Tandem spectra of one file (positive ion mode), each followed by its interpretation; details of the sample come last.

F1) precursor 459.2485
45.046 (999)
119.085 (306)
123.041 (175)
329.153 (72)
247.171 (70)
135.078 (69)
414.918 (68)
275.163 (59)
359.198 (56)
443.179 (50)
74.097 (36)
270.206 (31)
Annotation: Tentative composition C26H31N6O2+. The call may need more than this one scan. Confidence 0.55.
Fragment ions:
- m/z 119.085 C9H11+

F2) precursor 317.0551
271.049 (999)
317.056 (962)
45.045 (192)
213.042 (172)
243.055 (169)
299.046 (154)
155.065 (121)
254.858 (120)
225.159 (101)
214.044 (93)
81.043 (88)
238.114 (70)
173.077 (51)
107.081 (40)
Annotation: Precursor loses CH2O2 to 271.049, C2H2O3 to 243.055. No confident formula. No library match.

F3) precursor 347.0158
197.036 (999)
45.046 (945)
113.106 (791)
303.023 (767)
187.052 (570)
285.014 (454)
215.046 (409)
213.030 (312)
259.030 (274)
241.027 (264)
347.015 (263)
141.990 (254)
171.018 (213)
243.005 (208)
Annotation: No confident formula. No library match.

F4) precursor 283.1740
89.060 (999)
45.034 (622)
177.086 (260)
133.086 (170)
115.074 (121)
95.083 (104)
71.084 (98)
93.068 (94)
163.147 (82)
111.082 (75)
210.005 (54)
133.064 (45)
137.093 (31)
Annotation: Tentative formulas, best first: C12H27O7+ 0.51. If right, neutral C12H26O7, [M+H]+. Under C12H27O7+: peaks explained: 133.086 C6H13O3+, 133.064 C9H9O+, 115.074 C6H11O2+, 89.060 C4H9O2+, 45.034 C2H5O+. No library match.

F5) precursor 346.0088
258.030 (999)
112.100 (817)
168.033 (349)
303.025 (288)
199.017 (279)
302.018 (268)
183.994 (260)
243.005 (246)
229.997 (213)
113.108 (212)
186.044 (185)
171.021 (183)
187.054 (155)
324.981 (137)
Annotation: Precursor loses CO2 to 302.018. Small ions: 113.108 C6H13N2+. No confident formula. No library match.

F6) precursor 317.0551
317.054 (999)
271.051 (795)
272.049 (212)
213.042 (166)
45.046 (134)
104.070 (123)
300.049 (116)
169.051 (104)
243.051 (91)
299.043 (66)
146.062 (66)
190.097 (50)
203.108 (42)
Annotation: Precursor loses CH2O2 to 271.051. Small ions: 104.070 C4H10NO2+. Tentative formulas, best first: C15H10FN2O5+ 0.68; C10H13N4O6S+ 0.09. If right, neutral C15H9FN2O5, [M+H]+. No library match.

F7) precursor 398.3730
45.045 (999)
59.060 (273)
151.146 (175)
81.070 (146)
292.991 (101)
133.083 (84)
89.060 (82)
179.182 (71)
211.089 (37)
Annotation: Tentative formulas, best first: C23H48N3O2+ 0.52. If right, neutral C23H47N3O2, [M+H]+. Under C23H48N3O2+: fragment formulas: 81.070 C6H9+, 59.060 C2H7N2+. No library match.

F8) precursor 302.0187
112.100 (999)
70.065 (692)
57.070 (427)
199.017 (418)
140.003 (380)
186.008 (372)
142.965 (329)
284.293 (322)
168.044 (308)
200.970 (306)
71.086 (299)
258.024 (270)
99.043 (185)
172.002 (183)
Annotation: Small ions: 71.086 C5H11+, 70.065 C4H8N+, 57.070 C4H9+. Possible markers: 70.065 (proline immonium). No confident formula. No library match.

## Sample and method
Sample origin: Homo sapiens
Acquired on: 6545 Q-TOF LC/MS
Project: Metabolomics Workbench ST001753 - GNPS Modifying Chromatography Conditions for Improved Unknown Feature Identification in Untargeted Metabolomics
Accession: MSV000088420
